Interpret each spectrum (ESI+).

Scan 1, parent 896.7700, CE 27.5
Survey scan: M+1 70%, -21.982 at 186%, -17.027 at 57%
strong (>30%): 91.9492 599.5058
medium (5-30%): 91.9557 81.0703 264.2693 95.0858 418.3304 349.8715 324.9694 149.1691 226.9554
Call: Ion formula probably C57H102NO6+. Some main peaks are unassigned, so the spectrum may be mixed. Retention time: 22.4 min.

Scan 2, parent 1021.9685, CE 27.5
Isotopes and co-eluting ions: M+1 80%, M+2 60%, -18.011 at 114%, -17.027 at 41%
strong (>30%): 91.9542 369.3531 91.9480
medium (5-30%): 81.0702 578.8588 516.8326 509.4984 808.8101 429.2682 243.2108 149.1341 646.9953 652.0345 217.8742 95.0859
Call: By mass alone: 149.1341 C11H17+, 95.0859 C7H11+, 81.0702 C6H9+. No confident formula. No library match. Retention time: 22.4 min.

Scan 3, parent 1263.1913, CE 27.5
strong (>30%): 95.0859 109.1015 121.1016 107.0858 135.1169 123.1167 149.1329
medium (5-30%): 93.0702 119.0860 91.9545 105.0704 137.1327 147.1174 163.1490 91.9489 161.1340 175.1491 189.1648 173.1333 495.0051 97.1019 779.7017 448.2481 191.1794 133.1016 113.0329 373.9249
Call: By mass alone: 173.1333 C13H17+, 163.1490 C12H19+, 161.1340 C12H17+, 149.1329 C11H17+, 147.1174 C11H15+, 137.1327 C10H17+, 135.1169 C10H15+, 133.1016 C10H13+, 123.1167 C9H15+, 121.1016 C9H13+, 119.0860 C9H11+, 109.1015 C8H13+, 107.0858 C8H11+, 105.0704 C8H9+, 97.1019 C7H13+, 95.0859 C7H11+, 93.0702 C7H9+. No confident formula. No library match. Retention time: 22.4 min.

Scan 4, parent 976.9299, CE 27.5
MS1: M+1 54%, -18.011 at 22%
strong (>30%): 677.6444 [C44H85O4+] 91.9491 71.0861 [C5H11+] 95.0863 [C7H11+] 605.5528 [C39H73O4+] 703.6573 [C46H87O4+] 81.0702 [C6H9+] 111.1178 [C8H15+] 85.1017 [C6H13+] 97.1017 [C7H13+] 83.0860 [C6H11+] 109.1016 [C8H13+] 91.9553 675.6403
medium (5-30%): 121.1013 [C9H13+] 448.2767 154.8114
Call: Ion formula probably C62H122NO6+. Retention time: 22.4 min.

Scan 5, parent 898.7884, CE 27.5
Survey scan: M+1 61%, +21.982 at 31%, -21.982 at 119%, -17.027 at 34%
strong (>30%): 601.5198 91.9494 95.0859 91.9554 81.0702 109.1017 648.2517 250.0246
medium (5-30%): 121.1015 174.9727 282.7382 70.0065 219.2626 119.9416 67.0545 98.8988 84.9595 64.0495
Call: Ion formula probably C57H104NO6+. Retention time: 22.4 min.

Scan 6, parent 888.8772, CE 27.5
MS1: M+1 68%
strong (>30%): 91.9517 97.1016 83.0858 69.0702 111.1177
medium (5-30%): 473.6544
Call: By mass alone: 111.1177 C8H15+, 97.1016 C7H13+, 83.0858 C6H11+, 69.0702 C5H9+. No confident formula. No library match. Retention time: 22.4 min.

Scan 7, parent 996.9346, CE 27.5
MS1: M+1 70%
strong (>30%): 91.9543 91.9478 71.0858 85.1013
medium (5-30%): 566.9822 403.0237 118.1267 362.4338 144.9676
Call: By mass alone: 85.1013 C6H13+, 71.0858 C5H11+. No confident formula. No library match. Retention time: 22.4 min.

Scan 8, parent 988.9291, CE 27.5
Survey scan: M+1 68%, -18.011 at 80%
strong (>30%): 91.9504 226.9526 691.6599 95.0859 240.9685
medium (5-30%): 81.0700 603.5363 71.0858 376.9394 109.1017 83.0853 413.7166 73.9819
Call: The ion is C63H122NO6+. This scan alone may not settle the call. Some main peaks are unassigned, so the spectrum may be mixed. Retention time: 22.4 min.

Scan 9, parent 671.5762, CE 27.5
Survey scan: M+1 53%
strong (>30%): 303.2319 671.5705 [precursor] 91.9530 370.3571 83.0857 [C6H11+] 97.1018 [C7H13+] 111.1171 [C8H15+]
medium (5-30%): 71.0857 [C5H11+] 369.3535 [C27H45+] 57.0702 [C4H9+] 147.1176 [C11H15+] 649.2285 135.1168 [C10H15+] 81.0703 [C6H9+] 95.0856 [C7H11+] 303.2618 368.4240 89.9211 69.0696 [C5H9+] 471.7405 88.9359 571.5421 [C37H72NaO2+] 189.1642 [C14H21+] 282.1087 501.3356
Call: Tentatively the lipid CE 18:2 (C45H76O2, [M+Na]+). Another ion of the same compound would help confirm this. Confidence 0.56. Retention time: 22.4 min.

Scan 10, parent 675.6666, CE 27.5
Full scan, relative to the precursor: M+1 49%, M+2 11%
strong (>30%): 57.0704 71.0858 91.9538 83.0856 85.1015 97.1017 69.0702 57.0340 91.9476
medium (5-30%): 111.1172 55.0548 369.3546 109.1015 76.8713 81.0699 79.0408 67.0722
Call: By mass alone: 111.1172 C8H15+, 109.1015 C8H13+, 97.1017 C7H13+, 85.1015 C6H13+, 83.0856 C6H11+, 81.0699 C6H9+, 71.0858 C5H11+, 69.0702 C5H9+, 57.0704 C4H9+, 57.0340 C3H5O+, 55.0548 C4H7+. No confident formula. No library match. Retention time: 22.4 min.

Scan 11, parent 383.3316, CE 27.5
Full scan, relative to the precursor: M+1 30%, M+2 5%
strong (>30%): 383.3306 [precursor]
medium (5-30%): 81.0700 [C6H9+]
weak (<5%): 135.1168 [C10H15+] 147.1174 [C11H15+] 95.0859 [C7H11+] 109.1017 [C8H13+] 139.9303 175.1480 [C13H19+] 107.0860 [C8H11+] 185.1340 [C14H17+] 91.9532 266.2216 163.1480 [C12H19+] 215.1813 [C16H23+] 82.8936 63.0285
Call: Ion formula probably C27H43O+. Confidence 0.73. Retention time: 22.4 min.
Candidates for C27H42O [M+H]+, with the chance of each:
- 0.13 COC1CC2C3CCC(C(C)C=CC4CC4)C3(C)CCC2C2(C)CCC3CC312
- 0.06 C=CC1CC1C(C)C1CCC2C3CC(OC)C45CC4CCC5(C)C3CCC12C
- 0.04 COC1CC2C3CCC(C(C)CC4C=C4C)C3(C)CCC2C2(C)CCC3CC312
- 0.77 none of these

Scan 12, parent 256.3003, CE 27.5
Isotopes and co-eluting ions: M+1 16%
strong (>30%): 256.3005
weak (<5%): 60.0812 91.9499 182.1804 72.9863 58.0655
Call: The ion is C17H38N+. Retention time: 22.4 min.

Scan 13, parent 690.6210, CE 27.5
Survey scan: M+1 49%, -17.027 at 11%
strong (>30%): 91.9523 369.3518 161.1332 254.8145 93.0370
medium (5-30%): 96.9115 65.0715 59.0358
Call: Ion formula probably C47H80NO2+. Some main peaks are unassigned, so the spectrum may be mixed. Retention time: 22.5 min.

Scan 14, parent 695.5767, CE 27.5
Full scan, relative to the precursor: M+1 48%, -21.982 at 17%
strong (>30%): 327.2296 [C20H32NaO2+] 695.5713 [precursor]
medium (5-30%): 91.9491 91.9552 335.0076 95.0858 [C7H11+]
Call: Tentatively the lipid CE 20:4 (C47H76O2, [M+Na]+). Another ion of the same compound would help confirm this. Confidence 0.67. Retention time: 22.5 min.

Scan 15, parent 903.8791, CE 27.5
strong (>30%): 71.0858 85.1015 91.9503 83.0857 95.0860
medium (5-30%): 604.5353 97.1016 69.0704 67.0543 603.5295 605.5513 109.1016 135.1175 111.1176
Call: By mass alone: 135.1175 C10H15+, 111.1176 C8H15+, 109.1016 C8H13+, 97.1016 C7H13+, 95.0860 C7H11+, 85.1015 C6H13+, 83.0857 C6H11+, 71.0858 C5H11+, 69.0704 C5H9+, 67.0543 C5H7+. No confident formula. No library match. The spectrum may be mixed. Retention time: 22.5 min.

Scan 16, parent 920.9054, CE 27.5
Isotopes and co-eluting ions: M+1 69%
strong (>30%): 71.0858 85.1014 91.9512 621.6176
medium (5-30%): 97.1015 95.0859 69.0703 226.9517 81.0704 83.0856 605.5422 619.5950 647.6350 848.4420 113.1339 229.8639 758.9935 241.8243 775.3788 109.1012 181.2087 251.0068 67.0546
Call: By mass alone: 113.1339 C8H17+, 109.1012 C8H13+, 97.1015 C7H13+, 95.0859 C7H11+, 85.1014 C6H13+, 83.0856 C6H11+, 81.0704 C6H9+, 71.0858 C5H11+, 69.0703 C5H9+, 67.0546 C5H7+. No confident formula. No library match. Retention time: 22.5 min.

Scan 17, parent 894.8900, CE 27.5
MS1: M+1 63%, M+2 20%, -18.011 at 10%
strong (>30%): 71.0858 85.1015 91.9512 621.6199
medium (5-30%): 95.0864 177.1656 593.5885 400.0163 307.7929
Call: By mass alone: 95.0864 C7H11+, 85.1015 C6H13+, 71.0858 C5H11+. No confident formula. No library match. Retention time: 22.5 min.

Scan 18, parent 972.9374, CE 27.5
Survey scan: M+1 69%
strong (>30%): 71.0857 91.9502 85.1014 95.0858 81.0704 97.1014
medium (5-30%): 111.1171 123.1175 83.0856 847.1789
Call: By mass alone: 123.1175 C9H15+, 111.1171 C8H15+, 97.1014 C7H13+, 95.0858 C7H11+, 85.1014 C6H13+, 83.0856 C6H11+, 81.0704 C6H9+, 71.0857 C5H11+. No confident formula. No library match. Retention time: 22.5 min.

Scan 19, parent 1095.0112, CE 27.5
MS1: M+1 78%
strong (>30%): 797.7382 [C53H97O4+] 599.5039 95.0860 [C7H11+] 81.0701 [C6H9+] 91.9542 91.9482 97.1015 [C7H13+]
medium (5-30%): 107.0857 [C8H11+] 123.1178 [C9H15+] 83.0856 [C6H11+] 217.1350 862.0818 121.1017 [C9H13+] 263.2401 337.1912 [C18H27NO5+•] 405.6686 397.4049 [C26H53O2+] 76.9947 127.1284
Call: Ion formula probably C71H132NO6+. Retention time: 22.5 min.

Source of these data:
Species: Mus musculus
Instrument: Thermo Q Exactive Orbitrap
Study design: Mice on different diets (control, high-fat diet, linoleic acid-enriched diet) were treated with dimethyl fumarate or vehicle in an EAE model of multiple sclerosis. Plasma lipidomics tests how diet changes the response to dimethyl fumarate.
Sample: material: blood plasma; treatment: vehicle; medium: high-fat diet; sample source: Plasma; chromatography: Reversed phase; Thermo Acclaim C30 (150 x 2.1mm,3um)
Title: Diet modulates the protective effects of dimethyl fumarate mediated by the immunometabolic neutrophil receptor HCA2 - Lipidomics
